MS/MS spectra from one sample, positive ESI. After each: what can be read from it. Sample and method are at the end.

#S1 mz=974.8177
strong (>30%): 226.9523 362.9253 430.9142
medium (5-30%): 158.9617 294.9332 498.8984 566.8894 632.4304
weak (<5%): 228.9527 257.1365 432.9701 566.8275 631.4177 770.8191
Reads as salt cluster ion (C14H10O24F6Na13+). (p = 0.88). Elutes at 663 s.

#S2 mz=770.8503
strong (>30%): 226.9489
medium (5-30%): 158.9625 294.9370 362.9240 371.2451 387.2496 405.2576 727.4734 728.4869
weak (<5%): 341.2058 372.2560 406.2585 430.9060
Reads as salt cluster ion (C11H7O18F6Na10+). (p = 0.90). Elutes at 658 s.

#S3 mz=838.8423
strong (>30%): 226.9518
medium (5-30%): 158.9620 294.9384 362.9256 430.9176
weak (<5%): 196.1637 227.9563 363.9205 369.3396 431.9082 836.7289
Reads as salt cluster ion (C12H8O20F6Na11+). (p = 0.89). Elutes at 724 s.

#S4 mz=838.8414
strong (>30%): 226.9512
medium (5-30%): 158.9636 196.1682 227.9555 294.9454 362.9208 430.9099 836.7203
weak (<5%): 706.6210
Reads as salt cluster ion (C12H8O20F6Na11+). (p = 0.89). Elutes at 658 s.

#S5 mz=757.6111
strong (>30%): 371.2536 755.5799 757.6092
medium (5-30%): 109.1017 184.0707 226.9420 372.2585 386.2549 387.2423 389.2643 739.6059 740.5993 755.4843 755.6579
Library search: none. No formula scored well. Neutral losses: H2O to 739.6059. By mass alone: 109.1017 C8H13+. Elutes at 680 s.

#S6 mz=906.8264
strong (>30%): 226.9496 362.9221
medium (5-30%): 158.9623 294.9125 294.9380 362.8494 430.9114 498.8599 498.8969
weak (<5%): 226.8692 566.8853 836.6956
Reads as salt cluster ion (C13H13O26Na14+). (p = 0.90). Elutes at 701 s.

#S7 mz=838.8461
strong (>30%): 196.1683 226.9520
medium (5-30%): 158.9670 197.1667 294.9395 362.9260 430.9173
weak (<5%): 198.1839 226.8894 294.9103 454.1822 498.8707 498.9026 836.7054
Reads as salt cluster ion (C12H8O20F6Na11+). (p = 0.89). Elutes at 647 s.

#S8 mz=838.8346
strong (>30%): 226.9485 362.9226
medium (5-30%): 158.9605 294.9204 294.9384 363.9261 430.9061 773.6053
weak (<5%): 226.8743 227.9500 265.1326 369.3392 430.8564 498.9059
Reads as salt cluster ion (C12H12O24Na13+). (p = 0.71). Elutes at 616 s.

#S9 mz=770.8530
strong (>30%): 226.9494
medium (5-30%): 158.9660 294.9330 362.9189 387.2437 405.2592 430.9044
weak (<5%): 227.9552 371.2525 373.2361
Reads as salt cluster ion (C11H7O18F6Na10+). This scan alone may not settle the call. (p = 0.88). Elutes at 692 s.

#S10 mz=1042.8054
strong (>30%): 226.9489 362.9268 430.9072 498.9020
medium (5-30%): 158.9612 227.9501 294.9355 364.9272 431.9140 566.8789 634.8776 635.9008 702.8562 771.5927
Reads as salt cluster ion (C15H13O28F3Na15+). (p = 0.95). Elutes at 675 s.

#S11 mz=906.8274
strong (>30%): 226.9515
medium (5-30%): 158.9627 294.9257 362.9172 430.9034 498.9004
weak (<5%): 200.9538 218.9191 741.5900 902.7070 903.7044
Reads as salt cluster ion (C13H13O26Na14+). This scan alone may not settle the call. (p = 0.88). Elutes at 637 s.

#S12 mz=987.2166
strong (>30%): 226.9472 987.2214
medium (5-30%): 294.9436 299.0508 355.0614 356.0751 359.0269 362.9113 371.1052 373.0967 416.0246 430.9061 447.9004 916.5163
Likely siloxane background ion. This scan alone may not settle the call. (p = 0.93). Elutes at 691 s.

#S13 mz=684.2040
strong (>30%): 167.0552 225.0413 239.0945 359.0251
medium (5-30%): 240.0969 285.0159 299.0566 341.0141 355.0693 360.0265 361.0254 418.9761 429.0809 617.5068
Likely siloxane background ion. (p = 0.95). Elutes at 617 s.

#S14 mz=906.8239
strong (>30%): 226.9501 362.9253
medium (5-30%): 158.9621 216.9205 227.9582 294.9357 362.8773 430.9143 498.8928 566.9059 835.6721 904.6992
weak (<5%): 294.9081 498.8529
Reads as salt cluster ion (C13H13O26Na14+). (p = 0.90). Elutes at 624 s.

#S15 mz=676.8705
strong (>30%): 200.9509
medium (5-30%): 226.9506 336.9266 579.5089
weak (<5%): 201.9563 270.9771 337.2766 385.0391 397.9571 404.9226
Likely inorganic or metal-containing ion. (p = 0.80). Elutes at 729 s.

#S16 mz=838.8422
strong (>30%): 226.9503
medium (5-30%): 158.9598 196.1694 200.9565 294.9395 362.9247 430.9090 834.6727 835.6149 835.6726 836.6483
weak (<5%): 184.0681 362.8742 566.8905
Reads as salt cluster ion (C12H8O20F6Na11+). (p = 0.89). Elutes at 629 s.

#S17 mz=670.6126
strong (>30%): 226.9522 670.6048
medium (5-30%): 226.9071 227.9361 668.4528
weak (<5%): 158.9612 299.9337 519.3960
Likely inorganic or metal-containing ion. This scan alone may not settle the call. (p = 0.74). Elutes at 686 s.

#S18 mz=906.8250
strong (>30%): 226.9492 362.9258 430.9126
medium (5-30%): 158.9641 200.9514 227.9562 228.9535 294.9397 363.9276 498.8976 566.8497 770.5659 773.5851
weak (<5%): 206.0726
Reads as salt cluster ion (C13H13O26Na14+). (p = 0.90). Elutes at 621 s.

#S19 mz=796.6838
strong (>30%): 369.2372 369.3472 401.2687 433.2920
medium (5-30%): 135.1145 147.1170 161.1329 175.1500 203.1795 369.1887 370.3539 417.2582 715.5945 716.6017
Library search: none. No formula scored well. By mass alone: 161.1329 C12H17+, 147.1170 C11H15+. Elutes at 719 s.

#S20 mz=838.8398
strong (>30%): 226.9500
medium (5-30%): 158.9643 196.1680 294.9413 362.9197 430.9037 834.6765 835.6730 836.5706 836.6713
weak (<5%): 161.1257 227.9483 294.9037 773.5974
Reads as salt cluster ion (C12H12O24Na13+). (p = 0.71). Elutes at 630 s.

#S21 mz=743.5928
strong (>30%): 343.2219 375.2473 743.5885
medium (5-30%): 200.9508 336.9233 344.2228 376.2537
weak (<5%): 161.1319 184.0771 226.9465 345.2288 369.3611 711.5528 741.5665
Tentative composition C43H84O7P+. This ion alone may not settle the call. (p = 0.61). Elutes at 727 s.

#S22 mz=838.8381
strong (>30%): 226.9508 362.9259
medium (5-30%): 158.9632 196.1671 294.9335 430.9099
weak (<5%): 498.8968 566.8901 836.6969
Reads as salt cluster ion (C12H8O20F6Na11+). (p = 0.89). Elutes at 693 s.

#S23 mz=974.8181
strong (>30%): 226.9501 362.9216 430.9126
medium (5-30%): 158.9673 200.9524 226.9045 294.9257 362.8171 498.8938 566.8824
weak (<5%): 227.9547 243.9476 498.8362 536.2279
Reads as salt cluster ion (C14H14O28Na15+). (p = 0.65). Elutes at 657 s.

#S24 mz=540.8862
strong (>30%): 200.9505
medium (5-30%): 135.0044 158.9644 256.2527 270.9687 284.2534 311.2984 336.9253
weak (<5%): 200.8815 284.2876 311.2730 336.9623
Likely inorganic or metal-containing ion. (p = 0.80). Elutes at 615 s.

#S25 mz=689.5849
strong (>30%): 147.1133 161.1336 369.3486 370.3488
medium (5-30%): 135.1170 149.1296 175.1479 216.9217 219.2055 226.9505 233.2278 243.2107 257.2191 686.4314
Fragment formulas: 369.3486 C27H45+, 161.1336 C12H17+. Tentatively the lipid CE 20:4;O (C47H76O3, [M+H]+). (p = 0.66). Elutes at 627 s.

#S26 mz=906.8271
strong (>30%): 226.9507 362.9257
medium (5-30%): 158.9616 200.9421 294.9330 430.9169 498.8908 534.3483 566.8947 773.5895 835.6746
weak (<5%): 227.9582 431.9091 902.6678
Reads as salt cluster ion (C13H13O26Na14+). (p = 0.90). Elutes at 635 s.

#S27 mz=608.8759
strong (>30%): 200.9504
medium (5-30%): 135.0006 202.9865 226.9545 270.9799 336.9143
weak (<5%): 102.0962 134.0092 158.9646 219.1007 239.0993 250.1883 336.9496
Likely inorganic or metal-containing ion. (p = 0.80). Elutes at 640 s.

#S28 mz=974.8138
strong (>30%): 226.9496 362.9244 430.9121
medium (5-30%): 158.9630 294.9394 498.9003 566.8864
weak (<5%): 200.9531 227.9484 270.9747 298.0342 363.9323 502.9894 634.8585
Reads as salt cluster ion (C14H14O28Na15+). (p = 0.65). Elutes at 694 s.

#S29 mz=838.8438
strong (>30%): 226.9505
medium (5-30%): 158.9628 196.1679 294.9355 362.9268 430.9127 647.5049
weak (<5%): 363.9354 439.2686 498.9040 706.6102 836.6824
Reads as salt cluster ion (C12H8O20F6Na11+). (p = 0.89). Elutes at 660 s.

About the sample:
Source given for the study: animalia
Instrument: maXis
Preparation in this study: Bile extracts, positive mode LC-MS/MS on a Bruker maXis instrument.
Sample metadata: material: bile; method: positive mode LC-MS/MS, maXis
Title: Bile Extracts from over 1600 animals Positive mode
Keywords: Bile Acids, Animals, Bile Salts
